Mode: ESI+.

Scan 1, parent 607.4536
122.0708:1 165.0880:17[C8H14NaO2+] 166.0948:3 293.2001:2 337.2373:8 338.2405:3 429.3753:2 440.2683:2 446.2930:1 607.4534:100[C34H64NaO7+ (precursor)]
Assignment: Tentative composition C34H64NaO7+. This scan alone may not settle the call. tR 8.8 min.

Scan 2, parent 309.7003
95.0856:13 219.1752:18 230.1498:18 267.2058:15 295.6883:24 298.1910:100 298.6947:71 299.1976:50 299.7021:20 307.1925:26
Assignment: Low-mass fragments fit 95.0856 C7H11+. tR 8.8 min.

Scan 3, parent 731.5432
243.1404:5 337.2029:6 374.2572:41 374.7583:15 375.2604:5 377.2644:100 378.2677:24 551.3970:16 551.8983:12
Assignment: Tentative composition C42H76NaO8+. This scan alone may not settle the call. tR 9.0 min.

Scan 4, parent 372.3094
95.0850:21[C7H11+] 130.9997:23 149.0120:16 165.1621:14[C12H21+] 245.2246:43[C18H29+] 263.2353:100[C18H31O+] 319.1931:20 337.2007:64 337.2719:40[C21H37O3+] 338.2084:15
Assignment: A weak lead: MG 18:2, C21H38O4, [M+NH4]+. This scan alone may not settle the call. tR 9.0 min.

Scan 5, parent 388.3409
102.0529:18 292.2975:45[C20H38N+] 293.2857:16 310.3088:61[C20H40NO+] 311.3124:14 328.3208:22[C20H42NO2+] 352.3215:31 370.3303:100[C22H44NO3+] 371.3327:25 388.3394:91[C22H46NO4+ (precursor)]
Assignment: Tentative composition C22H46NO4+. This scan alone may not settle the call. tR 8.8 min.

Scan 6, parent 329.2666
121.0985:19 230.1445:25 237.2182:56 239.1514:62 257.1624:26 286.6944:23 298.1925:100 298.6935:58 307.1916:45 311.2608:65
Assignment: Ion formula C19H37O4+; adduct and structure open. This scan alone may not settle the call. Some main peaks are unassigned, so the spectrum may be mixed. tR 8.8 min.

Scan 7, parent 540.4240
123.1160:8[C9H15+] 184.0732:29[C12H10NO+] 283.2604:36[C18H35O2+] 313.2696:9[C19H37O3+] 340.3188:99[C21H42NO2+] 341.3249:10 537.2477:42 538.2532:19 538.3867:19 540.4258:100[C31H58NO6+ (precursor)]
Assignment: Tentative composition C31H58NO6+. tR 8.7 min.

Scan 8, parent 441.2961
127.0149:3[C7H4NaO+] 155.0085:7 173.1311:3[C13H17+] 183.0405:11[C10H8NaO2+] 184.0437:3 201.0487:5 313.2701:32[C19H37O3+] 314.2724:6 421.2725:6 441.2946:100[C26H42NaO4+ (precursor)]
Assignment: Tentative composition C26H42NaO4+. This ion alone may not settle the call. tR 9.0 min.

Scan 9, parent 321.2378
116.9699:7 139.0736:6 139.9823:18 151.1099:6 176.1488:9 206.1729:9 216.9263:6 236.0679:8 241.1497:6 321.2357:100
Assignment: Ion formula C18H34NaO3+; adduct and structure open. This ion alone may not settle the call. tR 8.8 min.

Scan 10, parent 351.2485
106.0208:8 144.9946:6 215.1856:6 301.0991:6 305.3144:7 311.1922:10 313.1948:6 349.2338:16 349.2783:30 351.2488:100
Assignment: Ion formula C19H36NaO4+; adduct and structure open. This ion alone may not settle the call. tR 8.7 min.

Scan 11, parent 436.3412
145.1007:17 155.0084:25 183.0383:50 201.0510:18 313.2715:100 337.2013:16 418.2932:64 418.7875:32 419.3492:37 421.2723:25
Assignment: Tentative composition C26H46NO4+. Some main peaks are unassigned, so the spectrum may be mixed. tR 9.0 min.

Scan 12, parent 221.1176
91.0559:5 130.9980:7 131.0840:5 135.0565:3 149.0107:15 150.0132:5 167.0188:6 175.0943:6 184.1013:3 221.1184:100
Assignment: Low-mass fragments fit 131.0840 C10H11+. tR 8.9 min.

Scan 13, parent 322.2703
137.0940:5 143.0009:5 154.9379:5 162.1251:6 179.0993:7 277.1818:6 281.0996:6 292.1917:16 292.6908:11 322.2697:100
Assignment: Tentative composition C20H36NO2+. This scan alone may not settle the call. tR 8.9 min.

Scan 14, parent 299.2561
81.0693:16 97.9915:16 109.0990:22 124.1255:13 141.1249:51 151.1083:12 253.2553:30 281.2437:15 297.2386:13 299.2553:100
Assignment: Tentative composition C18H35O3+. tR 8.8 min.

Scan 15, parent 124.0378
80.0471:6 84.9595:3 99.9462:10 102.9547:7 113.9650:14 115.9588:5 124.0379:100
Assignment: Tentative composition C6H6NO2+. This scan alone may not settle the call. tR 8.7 min.

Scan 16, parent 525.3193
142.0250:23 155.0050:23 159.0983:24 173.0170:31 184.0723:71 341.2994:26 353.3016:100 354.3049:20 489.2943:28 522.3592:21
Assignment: Losses from the precursor: 2 H2O to 489.2943. tR 8.9 min.

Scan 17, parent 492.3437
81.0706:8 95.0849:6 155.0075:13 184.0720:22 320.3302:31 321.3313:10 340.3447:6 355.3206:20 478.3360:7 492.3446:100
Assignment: Ion formula C25H51NO6P+; adduct and structure open. This scan alone may not settle the call. tR 8.8 min.

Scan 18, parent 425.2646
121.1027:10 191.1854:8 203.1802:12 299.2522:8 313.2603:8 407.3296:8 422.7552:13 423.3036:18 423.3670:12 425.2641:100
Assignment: Tentative composition C25H38NaO4+. This ion alone may not settle the call. tR 9.0 min.

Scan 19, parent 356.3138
95.0834:6 109.1022:5 119.0870:8 266.2825:10[C18H36N+] 278.2813:37[C19H36N+] 296.2919:30[C19H38NO+] 320.2931:16[C21H38NO+] 338.3031:100[C21H40NO2+] 339.3052:22 356.3107:54[C21H42NO3+ (precursor)]
Assignment: A weak lead: Cer 21:1;O2, C21H41NO3, [M+H]+. tR 8.6 min.

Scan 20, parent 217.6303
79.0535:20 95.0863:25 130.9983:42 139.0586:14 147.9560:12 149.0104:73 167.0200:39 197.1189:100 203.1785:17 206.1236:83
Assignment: No confident match or formula. tR 9.0 min.

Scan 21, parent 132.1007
85.8956:11 86.0423:9 86.0949:100[C5H12N+] 88.0075:11 97.0074:23 110.9770:12 113.9607:14 115.9623:9 122.9885:8 132.1008:98[C6H14NO2+ (precursor)]
Assignment: Likely formula C6H13NO2 ([M+H]+, ion C6H14NO2+). Likely class: Carboxylic acids and derivatives. This scan alone may not settle the call. tR 8.9 min.
Chance of each structure for C6H13NO2 [M+H]+: Leucine, CC(C)CC(N)C(=O)O (43%); Isoleucine, CCC(C)C(N)C(=O)O (6%); none of these (51%)

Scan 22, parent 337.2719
81.0692:11[C6H9+] 83.0850:3[C6H11+] 93.0685:2[C7H9+] 95.0847:5[C7H11+] 109.1005:3[C8H13+] 123.1143:3 137.1311:2[C10H17+] 175.1475:2[C13H19+] 263.2336:2[C18H31O+] 337.2715:100[C21H37O3+ (precursor)]
Assignment: A weak lead: MG 18:2, C21H38O4, [M+H-H2O]+. tR 9.1 min.

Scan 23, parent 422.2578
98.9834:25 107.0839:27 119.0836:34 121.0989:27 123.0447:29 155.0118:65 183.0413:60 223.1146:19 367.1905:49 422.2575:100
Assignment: Not annotated. tR 9.0 min.

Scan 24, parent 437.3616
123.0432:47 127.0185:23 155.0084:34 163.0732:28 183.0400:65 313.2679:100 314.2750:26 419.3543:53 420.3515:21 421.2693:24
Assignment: Tentative composition C27H49O4+. Some main peaks are unassigned, so the spectrum may be mixed. tR 9.0 min.

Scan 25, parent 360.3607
119.0845:47[C9H11+] 120.0874:4 240.2642:9 280.2979:7[C19H38N+] 298.3090:4 322.3082:3 340.3190:27 341.3231:4 358.3301:10 360.3617:100[C25H46N+ (precursor)]
Assignment: Ion formula C25H46N+; adduct and structure open. This scan alone may not settle the call. tR 9.0 min.

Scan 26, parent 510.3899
86.0968:3[C5H12N+] 88.0380:2[C3H6NO2+] 104.1061:31[C5H14NO+] 124.9990:7[C2H6O4P+] 184.0713:19[C5H15NO4P+] 240.0956:3 338.3037:7 348.2414:5 508.3738:18 510.3905:100[C26H57NO6P+ (precursor)]
Assignment: A weak lead: LPC O-18:0, C26H56NO6P, [M+H]+. tR 8.7 min.

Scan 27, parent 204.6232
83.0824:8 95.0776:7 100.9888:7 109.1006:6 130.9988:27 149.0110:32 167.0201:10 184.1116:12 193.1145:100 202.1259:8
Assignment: Not annotated. tR 8.7 min.

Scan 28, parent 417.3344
81.0686:8[C6H9+] 137.0580:100[C8H9O2+] 138.0615:12 165.0889:4[C10H13O2+] 165.1600:4 177.0891:9[C11H13O2+] 191.1046:6[C12H15O2+] 399.3204:7[C27H43O2+] 417.3343:73[C27H45O3+ (precursor)]
Assignment: Likely formula C27H44O3 ([M+H]+, ion C27H45O3+). tR 8.9 min.

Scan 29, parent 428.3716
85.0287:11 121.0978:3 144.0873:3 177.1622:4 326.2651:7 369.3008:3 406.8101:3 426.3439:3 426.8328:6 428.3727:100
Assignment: Tentative composition C25H50NO4+. tR 8.9 min.

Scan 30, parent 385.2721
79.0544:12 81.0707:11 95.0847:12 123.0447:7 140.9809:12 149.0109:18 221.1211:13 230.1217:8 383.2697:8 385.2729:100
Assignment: Tentative composition C25H37O3+. tR 8.9 min.

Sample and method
Organism or sample type: Mus musculus
MS platform: maXis
Preparation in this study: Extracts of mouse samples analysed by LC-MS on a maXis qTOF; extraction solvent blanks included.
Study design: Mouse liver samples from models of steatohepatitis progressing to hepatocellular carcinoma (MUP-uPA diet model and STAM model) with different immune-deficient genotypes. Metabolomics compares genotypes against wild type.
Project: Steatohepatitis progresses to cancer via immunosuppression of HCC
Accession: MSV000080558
